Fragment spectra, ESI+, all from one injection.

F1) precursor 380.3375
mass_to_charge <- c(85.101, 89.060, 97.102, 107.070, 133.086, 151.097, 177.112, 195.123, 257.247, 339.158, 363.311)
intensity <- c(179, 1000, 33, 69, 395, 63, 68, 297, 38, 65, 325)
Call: Likely 3,6,9,12-Tetraoxatetracosan-1-ol, CCCCCCCCCCCCOCCOCCOCCOCCO or a close isomer (C20H42O5, [M+NH4]+). Likely class: Organooxygen compounds. (p = 0.83). Elutes at 736 s.
Peak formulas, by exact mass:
- 85.101 C6H13+
- 107.070 C4H11O3+
- 151.097 C6H15O4+
- 195.123 C8H19O5+
- 363.311 C20H43O5+ (loss of NH3)
Chance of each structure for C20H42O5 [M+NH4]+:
- 3,6,9,12-Tetraoxatetracosan-1-ol, CCCCCCCCCCCCOCCOCCOCCOCCO (0.83)
- 2-[2-[2-[2-(3-methylundecoxy)ethoxy]ethoxy]ethoxy]ethanol, CCCCCCCCC(C)CCOCCOCCOCCOCCO (0.06)
- none of these (0.11)

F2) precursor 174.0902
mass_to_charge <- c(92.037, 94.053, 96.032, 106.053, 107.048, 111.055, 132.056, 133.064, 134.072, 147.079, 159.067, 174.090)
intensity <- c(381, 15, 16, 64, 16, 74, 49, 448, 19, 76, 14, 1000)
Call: Neutral losses: HCN to 147.079. Small ions: 132.056 C7H6N3+. Elutes at 736 s.

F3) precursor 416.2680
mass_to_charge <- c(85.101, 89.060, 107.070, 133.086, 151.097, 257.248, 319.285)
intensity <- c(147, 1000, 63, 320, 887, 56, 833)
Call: Likely 2-[2-(2-dodecoxyethoxy)ethoxy]ethyl hydrogen sulfate, CCCCCCCCCCCCOCCOCCOCCOS(=O)(=O)O or a close isomer (C18H38O7S, [M+NH4]+). (p = 0.70). Elutes at 737 s.
Peak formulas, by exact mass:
- 85.101 C6H13+
- 89.060 C4H9O2+
- 107.070 C4H11O3+
- 133.086 C6H13O3+
- 151.097 C6H15O4+
- 257.248 C16H33O2+
- 319.285 C18H39O4+ (loss of H3NO3S)
Chance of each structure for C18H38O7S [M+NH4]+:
- 2-[2-(2-dodecoxyethoxy)ethoxy]ethyl hydrogen sulfate, CCCCCCCCCCCCOCCOCCOCCOS(=O)(=O)O (0.70)
- none of these (0.30)

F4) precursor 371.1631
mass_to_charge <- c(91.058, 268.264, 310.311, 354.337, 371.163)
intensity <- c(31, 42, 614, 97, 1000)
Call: Reads as siloxane background ion. This scan alone may not settle the call. (p = 0.93). Elutes at 738 s.

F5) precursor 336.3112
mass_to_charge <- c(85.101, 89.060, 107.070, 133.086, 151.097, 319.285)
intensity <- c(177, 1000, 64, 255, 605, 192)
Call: Likely Triethylene Glycol Monododecyl Ether, CCCCCCCCCCCCOCCOCCOCCO or a close isomer (C18H38O4, [M+NH4]+). (p = 0.72). Elutes at 739 s.
Peak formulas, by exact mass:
- 85.101 C6H13+
- 107.070 C4H11O3+
- 151.097 C6H15O4+
- 319.285 C18H39O4+ (loss of NH3)
Chance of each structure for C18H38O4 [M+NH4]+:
- Triethylene Glycol Monododecyl Ether, CCCCCCCCCCCCOCCOCCOCCO (0.72)
- 2-[2-[2-(10-methylundecoxy)ethoxy]ethoxy]ethanol, CC(C)CCCCCCCCCOCCOCCOCCO (0.06)
- 2-[2-[2-(3-methylundecoxy)ethoxy]ethoxy]ethanol, CCCCCCCCC(C)CCOCCOCCOCCO (0.05)
- 2-[2-[2-(9-methylundecoxy)ethoxy]ethoxy]ethanol, CCC(C)CCCCCCCCOCCOCCOCCO (0.04)
- 2-[2-[2-(5-methylundecoxy)ethoxy]ethoxy]ethanol, CCCCCCC(C)CCCCOCCOCCOCCO (0.03)
- none of these (0.10)

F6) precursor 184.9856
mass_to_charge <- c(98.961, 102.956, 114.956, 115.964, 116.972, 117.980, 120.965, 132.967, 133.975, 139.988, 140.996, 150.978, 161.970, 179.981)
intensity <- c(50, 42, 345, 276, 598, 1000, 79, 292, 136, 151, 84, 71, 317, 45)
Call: Reads as inorganic or metal-containing ion. (p = 0.80). Elutes at 740 s.

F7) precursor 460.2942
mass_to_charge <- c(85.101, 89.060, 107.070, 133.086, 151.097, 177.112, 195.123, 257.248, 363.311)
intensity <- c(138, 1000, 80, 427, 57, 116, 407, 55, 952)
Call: Likely CCCCCCCCCCCCOCCOCCOCCOCCOS(=O)(=O)O or a close isomer (C20H42O8S, [M+NH4]+). Likely class: Organic sulfuric acids and derivatives. (p = 0.75). Elutes at 741 s.
Peak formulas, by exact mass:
- 85.101 C6H13+
- 89.060 C4H9O2+
- 107.070 C4H11O3+
- 133.086 C6H13O3+
- 151.097 C6H15O4+
- 177.112 C8H17O4+
- 195.123 C8H19O5+
- 257.248 C16H33O2+
- 363.311 C20H43O5+ (loss of H3NO3S)
Chance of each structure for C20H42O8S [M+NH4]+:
- CCCCCCCCCCCCOCCOCCOCCOCCOS(=O)(=O)O (0.75)
- none of these (0.25)

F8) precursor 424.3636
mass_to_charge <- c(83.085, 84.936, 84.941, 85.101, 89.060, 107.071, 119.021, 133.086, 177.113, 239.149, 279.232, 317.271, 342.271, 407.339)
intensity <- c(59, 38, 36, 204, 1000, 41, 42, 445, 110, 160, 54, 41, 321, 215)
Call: Likely Laureth-5, CCCCCCCCCCCCOCCOCCOCCOCCOCCO or a close isomer (C22H46O6, [M+NH4]+). Likely class: Organooxygen compounds. (p = 0.79). Elutes at 742 s.
Peak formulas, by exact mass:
- 83.085 C6H11+
- 85.101 C6H13+
- 107.071 C4H11O3+
- 239.149 C10H23O6+
Chance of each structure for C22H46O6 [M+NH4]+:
- Laureth-5, CCCCCCCCCCCCOCCOCCOCCOCCOCCO (0.79)
- none of these (0.21)

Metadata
Source given for the study: environmental samples
MS platform: Q Exactive
Material: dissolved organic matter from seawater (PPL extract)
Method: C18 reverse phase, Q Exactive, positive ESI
Extract: solid phase extraction (PPL), methanol
Data set: Lab ETNP 2017 and 2018
Keywords: DOM, marine metabolomes
